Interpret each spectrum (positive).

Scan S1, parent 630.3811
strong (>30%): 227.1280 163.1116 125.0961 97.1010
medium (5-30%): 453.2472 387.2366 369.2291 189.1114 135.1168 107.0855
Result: Fragments with one fitting formula: 163.1116 C11H15O+, 135.1168 C10H15+, 125.0961 C8H13O+, 107.0855 C8H11+, 97.1010 C7H13+. Formula: undetermined. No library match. RT 5.5 min.

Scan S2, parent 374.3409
strong (>30%): 374.3418 [C25H44NO+ (precursor)] 282.2791 [C18H36NO+ (loss of C7H8)] 119.0855 [C9H11+] 91.0542 [C7H7+]
medium (5-30%): 254.2474 [C16H32NO+]
Result: C25H44NO+; most likely C25H43NO as [M+H]+. No structure assigned. RT 5.7 min.
Chance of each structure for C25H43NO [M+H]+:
- CCCCCCCCCCCCCCCC(=O)NC(C)Cc1ccccc1 (in silico) 18%
- CCCCCCCCCCCCCCCC(=O)NCC(C)c1ccccc1 (in silico) 3%
- something else 79%

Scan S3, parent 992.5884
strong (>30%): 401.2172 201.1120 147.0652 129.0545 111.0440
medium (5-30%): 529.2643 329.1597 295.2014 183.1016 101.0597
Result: Fragments with one fitting formula: 147.0652 C6H11O4+, 129.0545 C6H9O3+, 111.0440 C6H7O2+, 101.0597 C5H9O2+. Formula: undetermined. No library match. RT 5.7 min.

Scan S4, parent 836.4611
strong (>30%): 201.1120 [C10H17O4+] 183.1015 [C10H15O3+] 147.0651 [C6H11O4+] 129.0545 [C6H9O3+] 111.0440 [C6H7O2+]
medium (5-30%): 601.3254 401.2171 [C20H33O8+] 329.1596 [C16H25O7+] 255.1587 [C14H23O4+] 101.0597 [C5H9O2+]
Result: C40H70NO17+; most likely C40H66O17 as [M+NH4]+. No structure assigned. RT 5.6 min.
Chance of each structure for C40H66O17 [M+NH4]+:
- O=C(O)CCCCC(=O)OCCCCOC(=O)CCCCC(=O)OCCCCOC(=O)CCCCC(=O)OCCCCOC(=O)CCCCC(=O)OCCCCO (in silico) 20%
- something else 80%

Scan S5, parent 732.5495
strong (>30%): 175.1329 [C9H19O3+] 117.0910 [C6H13O2+]
medium (5-30%): 233.1754 [C12H25O4+] 227.1282 [C12H19O4+] 125.0958 [C8H13O+] 115.0754 [C6H11O2+] 99.0806 [C6H11O+] 97.0649 [C6H9O+]
weak (<5%): 291.2161 [C15H31O5+] 81.0699 [C6H9+]
Result: [M+NH4]+ of C36H74O13; best candidate, uncertain: PPG (12), CC(O)COC(C)COC(C)COC(C)COC(C)COC(C)COC(C)COC(C)COC(C)COC(C)COC(C)COC(C)CO. RT 5.5 min.
Chance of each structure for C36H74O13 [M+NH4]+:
- PPG (12), CC(O)COC(C)COC(C)COC(C)COC(C)COC(C)COC(C)COC(C)COC(C)COC(C)COC(C)COC(C)CO 68%
- OCCCOCCCOCCCOCCCOCCCOCCCOCCCOCCCOCCCOCCCOCCCOCCCO 5%
- something else 27%

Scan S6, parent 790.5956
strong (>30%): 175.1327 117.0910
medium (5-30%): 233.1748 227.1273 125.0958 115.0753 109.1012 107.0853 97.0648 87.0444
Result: Fragments with one fitting formula: 125.0958 C8H13O+, 117.0910 C6H13O2+, 115.0753 C6H11O2+, 109.1012 C8H13+, 107.0853 C8H11+, 97.0648 C6H9O+, 87.0444 C4H7O2+. Formula: undetermined. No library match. RT 5.8 min.

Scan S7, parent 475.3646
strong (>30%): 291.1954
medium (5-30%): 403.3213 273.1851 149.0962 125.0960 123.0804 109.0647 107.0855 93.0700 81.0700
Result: Fragments with one fitting formula: 149.0962 C10H13O+, 125.0960 C8H13O+, 123.0804 C8H11O+, 109.0647 C7H9O+, 107.0855 C8H11+, 93.0700 C7H9+, 81.0700 C6H9+. Candidate ion formulas, none certain: C27H47N4O3+ 0.35. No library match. RT 5.7 min.

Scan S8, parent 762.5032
strong (>30%): 415.2324 [C21H35O8+] 397.2224 [C21H33O7+] 227.1278 [C12H19O4+] 189.1120 [C9H17O4+] 125.0961 [C8H13O+] 97.1012 [C7H13+]
medium (5-30%): 569.3302 439.2679 [C24H39O7+] 399.2371 [C21H35O7+] 199.1689 [C12H23O2+]
Result: C39H72NO13+; most likely C39H68O13 as [M+NH4]+. No structure assigned. RT 5.6 min.

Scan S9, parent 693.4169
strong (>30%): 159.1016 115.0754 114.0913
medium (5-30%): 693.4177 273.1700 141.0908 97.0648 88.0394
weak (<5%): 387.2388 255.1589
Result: Fragments with one fitting formula: 159.1016 C8H15O3+, 141.0908 C8H13O2+, 115.0754 C6H11O2+, 114.0913 C6H12NO+, 97.0648 C6H9O+, 88.0394 C3H6NO2+. Candidate ion formulas, none certain: C33H61N2O13+ 0.31. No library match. RT 5.5 min.

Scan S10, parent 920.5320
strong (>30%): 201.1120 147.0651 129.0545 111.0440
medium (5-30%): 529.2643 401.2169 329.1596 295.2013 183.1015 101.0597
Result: Fragments with one fitting formula: 147.0651 C6H11O4+, 129.0545 C6H9O3+, 111.0440 C6H7O2+, 101.0597 C5H9O2+. Formula: undetermined. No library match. RT 5.5 min.

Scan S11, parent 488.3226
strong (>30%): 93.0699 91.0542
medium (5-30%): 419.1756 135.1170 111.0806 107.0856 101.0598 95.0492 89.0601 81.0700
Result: Fragments with one fitting formula: 135.1170 C10H15+, 111.0806 C7H11O+, 107.0856 C8H11+, 101.0598 C5H9O2+, 95.0492 C6H7O+, 93.0699 C7H9+, 91.0542 C7H7+, 89.0601 C4H9O2+, 81.0700 C6H9+. Often a marker: 91.0542 (benzyl or tropylium); isomers are possible. Candidate ion formulas, none certain: C25H46NO8+ 0.34. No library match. RT 5.7 min.

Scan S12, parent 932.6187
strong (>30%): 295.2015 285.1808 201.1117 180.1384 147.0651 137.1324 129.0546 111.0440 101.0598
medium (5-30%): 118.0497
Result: Fragments with one fitting formula: 147.0651 C6H11O4+, 137.1324 C10H17+, 129.0546 C6H9O3+, 118.0497 C4H8NO3+, 111.0440 C6H7O2+, 101.0598 C5H9O2+. Formula: undetermined. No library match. RT 5.7 min.

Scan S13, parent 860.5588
strong (>30%): 403.2813 341.2436 295.2015 180.1381 [C11H18NO+] 147.0653 [C6H11O4+] 137.1325 [C10H17+] 129.0544 [C6H9O3+] 119.1066 [C6H15O2+] 101.0959 [C6H13O+] 83.0856 [C6H11+]
Result: Best ion formula, uncertain: C39H83NNaO17+. This ion alone may not settle the call. RT 5.5 min.

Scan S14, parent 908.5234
strong (>30%): 201.1118 [C10H17O4+] 183.1015 [C10H15O3+] 147.0652 [C6H11O4+] 129.0545 [C6H9O3+] 111.0439 [C6H7O2+]
medium (5-30%): 601.3229 [C30H49O12+] 401.2165 [C20H33O8+] 329.1598 [C16H25O7+] 255.1585 [C14H23O4+] 101.0597 [C5H9O2+]
Result: C44H78NO18+; most likely C44H74O18 as [M+NH4]+. No structure assigned. RT 5.7 min.

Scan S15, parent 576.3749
strong (>30%): 541.3365 [C29H49O9+ (loss of H2O + NH3)] 399.2378 [C21H35O7+] 369.2268 [C20H33O6+] 227.1276 [C12H19O4+] 189.1119 [C9H17O4+] 125.0961 [C8H13O+] 109.1012 [C8H13+] 97.1012 [C7H13+]
medium (5-30%): 387.2385 [C20H35O7+] 107.0854 [C8H11+]
Result: Best ion formula, uncertain: C29H54NO10+. RT 5.5 min.

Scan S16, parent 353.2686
strong (>30%): 261.2213 [C18H29O+ (loss of C3H8O3)] 243.2109 [C18H27+] 149.1325 [C11H17+] 135.1168 [C10H15+] 121.1011 [C9H13+] 107.0856 [C8H11+] 95.0855 [C7H11+] 93.0699 [C7H9+] 81.0700 [C6H9+] 79.0544 [C6H7+]
Result: A weak lead: MG 18:3, C21H36O4, [M+H]+. RT 5.5 min.

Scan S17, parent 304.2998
strong (>30%): 304.2999 [C21H38N+ (precursor)] 212.2372 [C14H30N+ (loss of C7H8)] 91.0542 [C7H7+]
Result: [M]+ of C21H38N: Benzododecinium, CCCCCCCCCCCC[N+](C)(C)Cc1ccccc1, or an isomer much like it. Likely class: Benzene and substituted derivatives. RT 5.8 min.
Chance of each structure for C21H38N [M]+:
- Benzododecinium, CCCCCCCCCCCC[N+](C)(C)Cc1ccccc1 97%
- something else 3%

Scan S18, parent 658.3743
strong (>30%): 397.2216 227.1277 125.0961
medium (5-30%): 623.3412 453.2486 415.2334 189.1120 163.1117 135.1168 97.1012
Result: Fragments with one fitting formula: 163.1117 C11H15O+, 135.1168 C10H15+, 125.0961 C8H13O+, 97.1012 C7H13+. Formula: undetermined. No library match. RT 5.6 min.

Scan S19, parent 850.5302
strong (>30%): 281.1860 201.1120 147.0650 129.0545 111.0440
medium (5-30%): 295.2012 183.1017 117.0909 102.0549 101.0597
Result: Fragments with one fitting formula: 147.0650 C6H11O4+, 129.0545 C6H9O3+, 117.0909 C6H13O2+, 111.0440 C6H7O2+, 102.0549 C4H8NO2+, 101.0597 C5H9O2+. Formula: undetermined. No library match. RT 5.5 min.

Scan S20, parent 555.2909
strong (>30%): 313.2736 [C19H37O3+] 155.0103 [C3H8O5P+] 98.9841 [H4O4P+]
medium (5-30%): 239.2369 [C16H31O+] 109.1011 [C8H13+] 97.1012 [C7H13+] 95.0855 [C7H11+] 85.1012 [C6H13+] 83.0856 [C6H11+] 81.0700 [C6H9+]
Result: Likely the lipid LPI 16:0 (C25H49O12P, [M+H-H2O]+). RT 5.6 min.

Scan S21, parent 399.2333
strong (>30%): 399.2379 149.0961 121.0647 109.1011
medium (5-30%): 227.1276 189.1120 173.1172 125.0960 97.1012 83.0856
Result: Fragments with one fitting formula: 173.1172 C9H17O3+, 149.0961 C10H13O+, 125.0960 C8H13O+, 121.0647 C8H9O+, 109.1011 C8H13+, 97.1012 C7H13+, 83.0856 C6H11+. Candidate ion formulas, none certain: C16H35N2O9+ 0.09. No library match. RT 5.6 min.

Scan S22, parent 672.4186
strong (>30%): 313.2737 [C19H37O3+]
medium (5-30%): 331.2849 [C19H39O4+] 239.2366 [C16H31O+] 227.1276 [C12H19O4+] 145.0498 [C6H9O4+] 109.1012 [C8H13+] 95.0854 [C7H11+] 85.1014 [C6H13+] 83.0856 [C6H11+] 81.0701 [C6H9+]
Result: Best ion formula, uncertain: C31H62NO14+. RT 5.7 min.

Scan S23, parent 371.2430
strong (>30%): 371.2430 [C20H35O6+ (precursor)] 189.1121 [C9H17O4+] 127.1117 [C8H15O+] 125.0961 [C8H13O+] 97.1012 [C7H13+]
medium (5-30%): 227.1277 [C12H19O4+] 109.1012 [C8H13+] 107.0855 [C8H11+] 83.0857 [C6H11+] 81.0700 [C6H9+]
Result: C20H35O6+; most likely C20H34O6 as [M+H]+. No structure assigned. RT 5.5 min.

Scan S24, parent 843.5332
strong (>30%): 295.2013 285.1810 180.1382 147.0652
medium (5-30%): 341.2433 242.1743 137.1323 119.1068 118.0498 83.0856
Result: Fragments with one fitting formula: 147.0652 C6H11O4+, 137.1323 C10H17+, 119.1068 C6H15O2+, 118.0498 C4H8NO3+, 83.0856 C6H11+. Formula: undetermined. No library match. RT 5.5 min.

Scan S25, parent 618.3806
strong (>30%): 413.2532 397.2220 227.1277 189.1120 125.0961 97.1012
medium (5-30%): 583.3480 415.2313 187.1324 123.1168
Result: Fragments with one fitting formula: 125.0961 C8H13O+, 123.1168 C9H15+, 97.1012 C7H13+. Formula: undetermined. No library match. RT 5.6 min.

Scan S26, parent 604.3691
strong (>30%): 399.2375 [C21H35O7+] 227.1277 [C12H19O4+] 189.1120 [C9H17O4+] 125.0960 [C8H13O+] 109.1012 [C8H13+] 97.1012 [C7H13+]
medium (5-30%): 569.3313 [C30H49O10+ (loss of H2O + NH3)] 415.2325 [C21H35O8+] 397.2217 [C21H33O7+] 107.0855 [C8H11+]
Result: Best ion formula, uncertain: C30H54NO11+. RT 5.6 min.

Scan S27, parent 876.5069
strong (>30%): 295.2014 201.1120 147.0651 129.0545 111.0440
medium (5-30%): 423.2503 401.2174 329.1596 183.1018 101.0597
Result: Fragments with one fitting formula: 147.0651 C6H11O4+, 129.0545 C6H9O3+, 111.0440 C6H7O2+, 101.0597 C5H9O2+. Formula: undetermined. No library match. RT 5.5 min.

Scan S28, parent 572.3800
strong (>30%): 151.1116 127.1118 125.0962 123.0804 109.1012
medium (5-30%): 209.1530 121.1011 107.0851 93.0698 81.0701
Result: Candidate ion formulas, none certain: C30H54NO9+ 0.53. Assuming C30H54NO9+: main product ions: 209.1530 C13H21O2+, 151.1116 C10H15O+, 127.1118 C8H15O+, 125.0962 C8H13O+, 123.0804 C8H11O+, 121.1011 C9H13+, 109.1012 C8H13+, 107.0851 C8H11+, 93.0698 C7H9+, 81.0701 C6H9+. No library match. RT 5.7 min.

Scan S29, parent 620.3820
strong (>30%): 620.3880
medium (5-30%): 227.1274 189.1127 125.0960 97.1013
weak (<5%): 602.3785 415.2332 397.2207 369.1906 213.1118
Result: Fragments with one fitting formula: 125.0960 C8H13O+, 97.1013 C7H13+. Formula: undetermined. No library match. RT 5.6 min.

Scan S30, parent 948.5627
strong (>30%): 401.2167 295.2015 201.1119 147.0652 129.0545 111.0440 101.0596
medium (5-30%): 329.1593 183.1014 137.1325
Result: Fragments with one fitting formula: 147.0652 C6H11O4+, 137.1325 C10H17+, 129.0545 C6H9O3+, 111.0440 C6H7O2+, 101.0596 C5H9O2+. Formula: undetermined. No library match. RT 5.7 min.

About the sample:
Organism listed for the study: Homo sapiens
MS platform: Q Exactive
Extract: ethanol
Setting: house
Material: surface swab
Data set: Homechem LCMS data
